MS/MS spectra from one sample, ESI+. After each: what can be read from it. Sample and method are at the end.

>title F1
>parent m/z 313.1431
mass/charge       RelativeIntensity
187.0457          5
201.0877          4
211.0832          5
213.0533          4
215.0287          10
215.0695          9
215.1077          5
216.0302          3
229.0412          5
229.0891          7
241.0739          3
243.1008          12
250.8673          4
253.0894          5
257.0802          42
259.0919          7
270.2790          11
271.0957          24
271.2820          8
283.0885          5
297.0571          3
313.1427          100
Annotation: C19H21O4+; most likely C19H20O4 as [M+H]+. No structure assigned. (p = 0.80). It comes off at 603 s.
Peaks: 313.1427 = C19H21O4+ precursor | 271.0957 = C16H15O4+ (loss of C3H6) | 257.0802 = C15H13O4+ (loss of C4H8) | 243.1008 = C15H15O3+ (loss of C4H6O) | 215.1077 = C14H15O2+ (loss of C5H6O2) | 215.0695 = C13H11O3+ (loss of C6H10O) | 213.0533 = C13H9O3+

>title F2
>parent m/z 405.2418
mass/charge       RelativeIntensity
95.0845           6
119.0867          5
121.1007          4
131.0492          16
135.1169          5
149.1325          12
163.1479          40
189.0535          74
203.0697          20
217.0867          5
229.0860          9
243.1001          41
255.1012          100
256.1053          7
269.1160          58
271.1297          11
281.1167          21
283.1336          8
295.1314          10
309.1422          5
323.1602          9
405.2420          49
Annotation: Formula candidates: C27H33O3+ 0.66; C19H37N2O5S+ 0.13. Assuming C27H33O3+: assigned ions: 295.1314 C19H19O3+, 283.1336 C18H19O3+, 281.1167 C18H17O3+, 269.1160 C17H17O3+, 255.1012 C16H15O3+, 243.1001 C15H15O3+, 229.0860 C14H13O3+, 217.0867 C13H13O3+, 203.0697 C12H11O3+, 189.0535 C11H9O3+, 163.1479 C12H19+, 149.1325 C11H17+, 135.1169 C10H15+, 131.0492 C9H7O+, 121.1007 C9H13+, 119.0867 C9H11+, 95.0845 C7H11+. It comes off at 597 s.

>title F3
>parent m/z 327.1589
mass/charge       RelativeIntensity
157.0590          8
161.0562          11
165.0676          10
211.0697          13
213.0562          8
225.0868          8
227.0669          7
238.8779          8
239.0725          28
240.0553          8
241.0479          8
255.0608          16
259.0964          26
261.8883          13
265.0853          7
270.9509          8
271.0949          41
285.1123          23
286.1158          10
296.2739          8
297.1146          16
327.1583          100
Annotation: Ion formula C20H23O4+; adduct and structure open. It comes off at 610 s.

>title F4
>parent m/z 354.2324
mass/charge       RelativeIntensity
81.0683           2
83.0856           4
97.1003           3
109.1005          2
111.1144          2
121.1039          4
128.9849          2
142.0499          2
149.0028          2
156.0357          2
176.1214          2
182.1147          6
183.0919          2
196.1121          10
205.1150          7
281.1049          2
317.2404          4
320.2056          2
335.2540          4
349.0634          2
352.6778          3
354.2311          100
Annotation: Low-mass fragments fit 142.0499 C6H8NO3+, 97.1003 C7H13+, 83.0856 C6H11+. It comes off at 582 s.

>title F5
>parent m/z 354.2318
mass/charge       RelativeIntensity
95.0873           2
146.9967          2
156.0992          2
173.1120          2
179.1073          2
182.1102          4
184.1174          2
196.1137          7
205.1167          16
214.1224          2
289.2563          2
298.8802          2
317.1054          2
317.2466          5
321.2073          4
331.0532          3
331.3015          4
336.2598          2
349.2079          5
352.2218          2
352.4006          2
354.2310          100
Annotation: Unknown. It comes off at 584 s.

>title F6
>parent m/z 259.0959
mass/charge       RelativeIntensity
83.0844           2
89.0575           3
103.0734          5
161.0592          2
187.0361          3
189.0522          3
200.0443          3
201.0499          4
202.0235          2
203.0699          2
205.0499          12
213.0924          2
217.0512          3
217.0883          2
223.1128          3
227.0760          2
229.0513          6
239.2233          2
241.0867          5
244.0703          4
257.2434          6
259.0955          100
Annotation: C15H15O4+; most likely C15H14O4 as [M+H]+. No structure assigned. It comes off at 604 s.

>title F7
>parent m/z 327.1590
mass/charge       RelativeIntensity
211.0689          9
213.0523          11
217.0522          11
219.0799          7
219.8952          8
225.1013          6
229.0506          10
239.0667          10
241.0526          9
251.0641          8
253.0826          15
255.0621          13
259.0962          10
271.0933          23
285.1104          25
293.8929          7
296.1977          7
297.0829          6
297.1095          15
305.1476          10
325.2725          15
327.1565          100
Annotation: C20H23O4+; most likely C20H22O4 as [M+H]+. No structure assigned. It comes off at 579 s.

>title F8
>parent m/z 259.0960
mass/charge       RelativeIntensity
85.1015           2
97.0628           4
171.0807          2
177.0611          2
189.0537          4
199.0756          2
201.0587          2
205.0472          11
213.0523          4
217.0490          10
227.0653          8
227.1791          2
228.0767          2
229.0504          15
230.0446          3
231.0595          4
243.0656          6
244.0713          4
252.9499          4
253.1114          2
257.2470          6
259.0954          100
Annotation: Ion formula C15H15O4+; adduct and structure open. It comes off at 605 s.

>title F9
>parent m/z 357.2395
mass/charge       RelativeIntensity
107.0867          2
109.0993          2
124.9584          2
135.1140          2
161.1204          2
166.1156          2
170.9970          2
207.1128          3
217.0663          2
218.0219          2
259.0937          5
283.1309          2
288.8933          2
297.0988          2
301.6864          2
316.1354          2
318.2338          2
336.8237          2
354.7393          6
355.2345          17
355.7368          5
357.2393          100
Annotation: Ion formula C21H34NaO3+; adduct and structure open. Another ion of the same compound would help confirm this. It comes off at 584 s.

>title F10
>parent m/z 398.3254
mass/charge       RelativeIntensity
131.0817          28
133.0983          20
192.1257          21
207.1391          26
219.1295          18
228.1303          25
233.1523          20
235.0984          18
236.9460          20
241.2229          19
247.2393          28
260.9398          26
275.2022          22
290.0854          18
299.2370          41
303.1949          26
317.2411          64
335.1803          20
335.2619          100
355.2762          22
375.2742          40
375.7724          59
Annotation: Best ion formula, uncertain: C23H44NO4+. This scan alone may not settle the call. Some main peaks are unassigned, so the spectrum may be mixed. It comes off at 609 s.

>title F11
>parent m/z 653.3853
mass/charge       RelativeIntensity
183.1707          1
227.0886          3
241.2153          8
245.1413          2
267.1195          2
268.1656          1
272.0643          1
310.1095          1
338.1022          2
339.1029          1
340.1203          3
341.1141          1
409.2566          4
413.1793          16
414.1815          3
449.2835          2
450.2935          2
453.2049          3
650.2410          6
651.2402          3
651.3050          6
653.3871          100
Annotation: C33H58NaO11+; most likely C33H58O11 as [M+Na]+. No structure assigned. This scan alone may not settle the call. (p = 0.85). It comes off at 603 s.
Peaks: 653.3871 = C33H58NaO11+ precursor | 453.2049 = C21H34NaO9+ | 449.2835 = C24H42NaO6+ | 267.1195 = C12H20NaO5+ | 241.2153 = C15H29O2+ | 227.0886 = C9H16NaO5+

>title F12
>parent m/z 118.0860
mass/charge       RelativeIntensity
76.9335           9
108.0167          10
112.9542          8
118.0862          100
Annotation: Best ion formula, uncertain: C5H12NO2+. It comes off at 587 s.

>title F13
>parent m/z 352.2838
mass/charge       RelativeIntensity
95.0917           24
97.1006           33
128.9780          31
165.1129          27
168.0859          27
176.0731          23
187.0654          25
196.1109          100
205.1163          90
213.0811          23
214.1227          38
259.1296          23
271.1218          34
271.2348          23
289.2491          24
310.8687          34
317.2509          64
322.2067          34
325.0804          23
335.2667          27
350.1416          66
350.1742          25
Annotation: Best ion formula, uncertain: C21H38NO3+. Some main peaks are unassigned, so the spectrum may be mixed. It comes off at 585 s.

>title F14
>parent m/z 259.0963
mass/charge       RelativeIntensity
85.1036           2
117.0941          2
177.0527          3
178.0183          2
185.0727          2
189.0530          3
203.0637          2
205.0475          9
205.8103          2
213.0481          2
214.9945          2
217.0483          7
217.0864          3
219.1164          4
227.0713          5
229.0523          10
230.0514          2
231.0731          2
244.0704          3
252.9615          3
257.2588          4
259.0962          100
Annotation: Ion formula C15H15O4+; adduct and structure open. It comes off at 606 s.

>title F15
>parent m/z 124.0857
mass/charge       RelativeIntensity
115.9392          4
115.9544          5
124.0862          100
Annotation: Best ion formula, uncertain: C6H10N3+. This scan alone may not settle the call. It comes off at 603 s.

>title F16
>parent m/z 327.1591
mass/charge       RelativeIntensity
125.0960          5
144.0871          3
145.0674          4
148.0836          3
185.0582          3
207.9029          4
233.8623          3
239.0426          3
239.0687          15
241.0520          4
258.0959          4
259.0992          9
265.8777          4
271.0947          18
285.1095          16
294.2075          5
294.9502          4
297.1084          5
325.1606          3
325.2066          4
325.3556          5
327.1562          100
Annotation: Best ion formula, uncertain: C20H23O4+. It comes off at 611 s.

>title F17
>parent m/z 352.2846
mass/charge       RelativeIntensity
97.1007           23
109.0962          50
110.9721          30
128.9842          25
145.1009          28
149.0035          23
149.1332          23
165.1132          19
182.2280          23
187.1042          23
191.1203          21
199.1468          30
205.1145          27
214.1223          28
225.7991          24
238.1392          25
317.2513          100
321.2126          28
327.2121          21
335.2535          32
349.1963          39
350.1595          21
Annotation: Best ion formula, uncertain: C21H38NO3+. Some main peaks are unassigned, so the spectrum may be mixed. It comes off at 582 s.

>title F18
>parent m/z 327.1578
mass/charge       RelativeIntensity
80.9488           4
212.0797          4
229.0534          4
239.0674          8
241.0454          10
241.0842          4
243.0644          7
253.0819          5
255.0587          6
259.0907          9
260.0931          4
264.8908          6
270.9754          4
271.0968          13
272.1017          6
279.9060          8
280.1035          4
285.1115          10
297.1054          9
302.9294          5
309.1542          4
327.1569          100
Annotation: Best ion formula, uncertain: C20H23O4+. It comes off at 612 s.

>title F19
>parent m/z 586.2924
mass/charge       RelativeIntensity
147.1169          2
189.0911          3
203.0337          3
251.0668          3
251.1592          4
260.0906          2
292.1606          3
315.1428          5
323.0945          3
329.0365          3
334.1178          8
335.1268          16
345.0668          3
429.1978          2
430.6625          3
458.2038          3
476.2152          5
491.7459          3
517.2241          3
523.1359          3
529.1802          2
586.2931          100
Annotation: Low-mass fragments fit 147.1169 C11H15+. It comes off at 603 s.

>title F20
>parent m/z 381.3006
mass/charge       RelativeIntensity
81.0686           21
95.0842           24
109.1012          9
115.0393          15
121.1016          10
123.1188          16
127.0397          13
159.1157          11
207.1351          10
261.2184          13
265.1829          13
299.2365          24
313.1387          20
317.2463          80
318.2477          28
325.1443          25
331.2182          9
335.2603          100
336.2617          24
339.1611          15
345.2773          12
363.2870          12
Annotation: C23H41O4+; most likely C23H40O4 as [M+H]+. No structure assigned. (p = 0.73). It comes off at 607 s.
Peaks: 363.2870 = C23H39O3+ (loss of H2O) | 345.2773 = C23H37O2+ (loss of 2 H2O) | 335.2603 = C21H35O3+ (loss of C2H6O) | 317.2463 = C21H33O2+ (loss of C2H8O2) | 299.2365 = C21H31O+ (loss of C2H10O3) | 159.1157 = C12H15+ | 127.0397 = C6H7O3+ | 121.1016 = C9H13+ | 115.0393 = C5H7O3+ | 109.1012 = C8H13+ | 95.0842 = C7H11+ | 81.0686 = C6H9+

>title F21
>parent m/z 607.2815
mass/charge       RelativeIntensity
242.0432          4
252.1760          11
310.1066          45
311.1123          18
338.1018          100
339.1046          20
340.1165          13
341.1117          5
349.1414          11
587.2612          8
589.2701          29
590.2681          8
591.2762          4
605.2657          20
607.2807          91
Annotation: Best ion formula, uncertain: C37H39N2O6+. (p = 0.74). It comes off at 586 s.
Peaks: 607.2807 = C37H39N2O6+ precursor | 589.2701 = C37H37N2O5+ (loss of H2O) | 340.1165 = C19H18NO5+ | 338.1018 = C19H16NO5+ | 310.1066 = C18H16NO4+ | 252.1760 = C18H22N+ | 242.0432 = C13H8NO4+

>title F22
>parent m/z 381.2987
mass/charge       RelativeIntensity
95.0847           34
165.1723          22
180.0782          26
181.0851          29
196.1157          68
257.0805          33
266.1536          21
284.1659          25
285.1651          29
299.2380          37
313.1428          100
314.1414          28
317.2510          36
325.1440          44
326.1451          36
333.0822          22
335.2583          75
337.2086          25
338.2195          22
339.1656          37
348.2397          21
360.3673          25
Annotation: Best ion formula, uncertain: C23H41O4+. This scan alone may not settle the call. Some main peaks are unassigned, so the spectrum may be mixed. It comes off at 610 s.

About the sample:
Organism: Citrus sinensis
MS platform: maXis 4G
Preparation in this study: Plant tissue extracted with ethanol; LC-MS on a Bruker maXis 4G QTOF, samples run in plates.
Run details: material: Roots; genotype: rootstock: Swingle; hlb disease rating: 5; health: Sick; strain: Valencia
Study: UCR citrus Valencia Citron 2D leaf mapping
